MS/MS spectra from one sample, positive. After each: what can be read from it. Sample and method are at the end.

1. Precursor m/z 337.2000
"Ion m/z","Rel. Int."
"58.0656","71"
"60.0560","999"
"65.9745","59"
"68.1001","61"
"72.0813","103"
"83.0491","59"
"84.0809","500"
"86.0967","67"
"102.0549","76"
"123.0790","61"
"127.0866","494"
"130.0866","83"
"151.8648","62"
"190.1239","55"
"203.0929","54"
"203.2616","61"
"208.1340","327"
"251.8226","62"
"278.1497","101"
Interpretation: By mass alone: 127.0866 C6H11N2O+, 84.0809 C5H10N+, 72.0813 C4H10N+. Often a marker: 84.0809 (lysine or pipecolate immonium); isomers are possible. Retention 1.2 min.

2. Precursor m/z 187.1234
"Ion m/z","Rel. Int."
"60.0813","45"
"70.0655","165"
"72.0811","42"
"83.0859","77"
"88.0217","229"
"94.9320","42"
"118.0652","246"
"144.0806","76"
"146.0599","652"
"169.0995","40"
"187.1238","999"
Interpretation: Ion formula C12H15N2+; adduct and structure open. Retention 1.3 min.

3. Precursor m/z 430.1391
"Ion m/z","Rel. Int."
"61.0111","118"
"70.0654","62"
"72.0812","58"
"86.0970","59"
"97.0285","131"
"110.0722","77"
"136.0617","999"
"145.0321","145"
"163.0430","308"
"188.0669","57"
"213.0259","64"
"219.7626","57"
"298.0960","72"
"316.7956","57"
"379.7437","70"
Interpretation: Ion C16H24N5O7S+, likely [M+H]+ of C16H23N5O7S; structure open. Class: 5'-deoxyribonucleosides. Retention 1.3 min.
Possible structures for C16H23N5O7S [M+H]+ (probability): CSCC1OC(n2cnc3c(NC4OC(CO)C(O)C4O)ncnc32)C(O)C1O (in silico), p=20%; something else, p=80%

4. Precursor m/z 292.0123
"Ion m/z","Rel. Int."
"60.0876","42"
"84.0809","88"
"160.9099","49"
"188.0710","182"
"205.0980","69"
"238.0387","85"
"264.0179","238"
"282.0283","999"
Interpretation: Mass differences fit CO to 264.0179. By mass alone: 84.0809 C5H10N+. Retention 1.5 min.

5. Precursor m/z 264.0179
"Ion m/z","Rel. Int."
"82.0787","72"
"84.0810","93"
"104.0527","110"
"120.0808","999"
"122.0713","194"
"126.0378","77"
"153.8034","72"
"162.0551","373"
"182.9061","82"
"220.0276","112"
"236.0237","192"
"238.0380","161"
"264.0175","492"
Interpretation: Mass differences fit CO to 236.0237, CO2 to 220.0276. Retention 1.5 min.

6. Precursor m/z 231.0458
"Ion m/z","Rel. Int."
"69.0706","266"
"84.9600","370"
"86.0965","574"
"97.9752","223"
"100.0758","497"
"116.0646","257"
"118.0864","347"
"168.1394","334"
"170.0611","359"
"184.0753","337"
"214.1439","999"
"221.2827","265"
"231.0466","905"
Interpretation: Unassigned. Retention 1.5 min.

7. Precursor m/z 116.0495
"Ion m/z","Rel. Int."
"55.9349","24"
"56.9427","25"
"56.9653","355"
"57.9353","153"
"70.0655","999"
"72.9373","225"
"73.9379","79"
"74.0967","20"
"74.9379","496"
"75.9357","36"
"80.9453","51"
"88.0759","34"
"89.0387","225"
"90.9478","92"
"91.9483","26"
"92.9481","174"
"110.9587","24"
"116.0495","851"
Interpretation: Mass differences fit HCN to 89.0387. Best ion formula, uncertain: C8H6N+. This spectrum alone may not be enough to confirm it. Much of the strong signal is not assigned to this ion. Retention 1.6 min.

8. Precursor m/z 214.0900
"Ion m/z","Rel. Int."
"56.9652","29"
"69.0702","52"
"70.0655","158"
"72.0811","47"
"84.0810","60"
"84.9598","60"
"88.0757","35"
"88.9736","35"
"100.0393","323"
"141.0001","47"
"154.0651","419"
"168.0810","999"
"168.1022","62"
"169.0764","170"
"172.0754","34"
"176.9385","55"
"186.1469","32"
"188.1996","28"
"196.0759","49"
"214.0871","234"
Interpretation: Probably not a sample metabolite as such: calcium adduct ion, CaC12H16N+. Retention 1.9 min.

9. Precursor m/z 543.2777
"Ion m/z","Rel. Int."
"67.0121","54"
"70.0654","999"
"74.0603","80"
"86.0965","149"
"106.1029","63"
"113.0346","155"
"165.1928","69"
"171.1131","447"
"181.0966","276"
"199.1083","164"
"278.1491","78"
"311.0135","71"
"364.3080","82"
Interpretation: By mass alone: 171.1131 C8H15N2O2+, 113.0346 C4H5N2O2+, 70.0654 C4H8N+. Often a marker: 70.0654 (proline immonium); isomers are possible. Retention 2.0 min.

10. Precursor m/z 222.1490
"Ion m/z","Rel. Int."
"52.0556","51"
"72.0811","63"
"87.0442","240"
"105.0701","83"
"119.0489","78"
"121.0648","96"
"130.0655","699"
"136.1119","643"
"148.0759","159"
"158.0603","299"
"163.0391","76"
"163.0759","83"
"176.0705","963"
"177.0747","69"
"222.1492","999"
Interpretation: Best ion formula, uncertain: C13H20NO2+. This spectrum alone may not be enough to confirm it. Retention 2.0 min.

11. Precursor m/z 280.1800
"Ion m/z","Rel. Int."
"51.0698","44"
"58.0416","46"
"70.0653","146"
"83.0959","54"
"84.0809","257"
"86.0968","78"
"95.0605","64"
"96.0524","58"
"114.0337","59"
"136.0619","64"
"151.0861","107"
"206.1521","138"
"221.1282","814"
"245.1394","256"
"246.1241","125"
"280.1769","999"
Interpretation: By mass alone: 86.0968 C5H12N+, 84.0809 C5H10N+, 70.0653 C4H8N+. Often a marker: 84.0809 (lysine or pipecolate immonium), 70.0653 (proline immonium); isomers are possible. Retention 2.1 min.

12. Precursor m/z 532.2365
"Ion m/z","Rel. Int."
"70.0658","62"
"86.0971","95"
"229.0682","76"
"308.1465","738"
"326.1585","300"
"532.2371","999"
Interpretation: By mass alone: 86.0971 C5H12N+, 70.0658 C4H8N+. Formula candidates: C28H38NO7S+ (score 0.69, explains 100%). Retention 2.1 min.

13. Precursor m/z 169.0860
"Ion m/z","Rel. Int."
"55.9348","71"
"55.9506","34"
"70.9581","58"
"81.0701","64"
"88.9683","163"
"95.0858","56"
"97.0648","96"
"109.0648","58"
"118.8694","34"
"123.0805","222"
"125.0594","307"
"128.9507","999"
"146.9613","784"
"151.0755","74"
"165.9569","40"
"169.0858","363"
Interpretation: Mass differences fit CH2O2 to 123.0805. Ion formula C9H13O3+; adduct and structure open. This ion alone may not settle the call. Much of the strong signal is not assigned to this ion. Retention 2.1 min.

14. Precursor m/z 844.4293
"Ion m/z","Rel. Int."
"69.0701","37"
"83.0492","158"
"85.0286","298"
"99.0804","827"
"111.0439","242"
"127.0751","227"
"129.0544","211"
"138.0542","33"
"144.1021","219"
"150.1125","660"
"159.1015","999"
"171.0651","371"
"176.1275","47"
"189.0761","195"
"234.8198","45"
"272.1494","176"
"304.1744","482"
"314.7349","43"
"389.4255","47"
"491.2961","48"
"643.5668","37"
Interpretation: By mass alone: 159.1015 C8H15O3+, 150.1125 C6H16NO3+, 99.0804 C6H11O+. Retention 2.1 min.

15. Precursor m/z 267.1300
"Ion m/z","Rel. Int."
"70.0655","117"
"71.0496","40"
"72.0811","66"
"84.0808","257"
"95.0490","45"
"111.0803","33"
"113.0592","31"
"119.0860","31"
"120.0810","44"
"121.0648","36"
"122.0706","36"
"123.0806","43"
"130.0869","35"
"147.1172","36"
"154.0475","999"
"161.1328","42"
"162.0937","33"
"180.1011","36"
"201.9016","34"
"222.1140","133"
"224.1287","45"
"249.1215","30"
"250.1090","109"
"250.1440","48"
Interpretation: By mass alone: 84.0808 C5H10N+, 72.0811 C4H10N+, 70.0655 C4H8N+. Often a marker: 84.0808 (lysine or pipecolate immonium); isomers are possible. Retention 2.2 min.

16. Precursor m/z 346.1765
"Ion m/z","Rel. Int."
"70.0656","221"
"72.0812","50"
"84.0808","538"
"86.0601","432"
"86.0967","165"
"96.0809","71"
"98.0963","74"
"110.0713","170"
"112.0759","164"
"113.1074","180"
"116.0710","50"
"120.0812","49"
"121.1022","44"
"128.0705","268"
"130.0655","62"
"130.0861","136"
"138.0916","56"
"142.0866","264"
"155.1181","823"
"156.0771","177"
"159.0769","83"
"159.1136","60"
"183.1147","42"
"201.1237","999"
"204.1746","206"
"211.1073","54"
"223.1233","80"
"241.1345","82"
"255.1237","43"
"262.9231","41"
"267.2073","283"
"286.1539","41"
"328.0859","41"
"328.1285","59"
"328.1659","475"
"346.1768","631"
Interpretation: Mass differences fit H2O to 328.1659. Peaks explained: 328.1659 C18H22N3O3+, 201.1237 C9H17N2O3+, 155.1181 C8H15N2O+, 84.0808 C5H10N+. Best ion formula, uncertain: C18H24N3O4+. Retention 2.3 min.
Possible structures for C18H23N3O4 [M+H]+ (probability): CC(=O)NC(CCCCNCC(=O)c1c[nH]c2ccccc12)C(=O)O (in silico), p=16%; something else, p=84%

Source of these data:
Species: Mus musculus
Mass spectrometer: Q Exactive
Run details: method: C18 reverse phase, positive mode, Q Exactive; strain: C57BL/6N; latitude and longitude as deposited: 42.06 N, 87.67 W; time: pre sleep deprivation; treatment: BBS (control); extract: methanol-water (1:1); material: stool; sleep: ad libitum
Study: ONR Primary - Stool
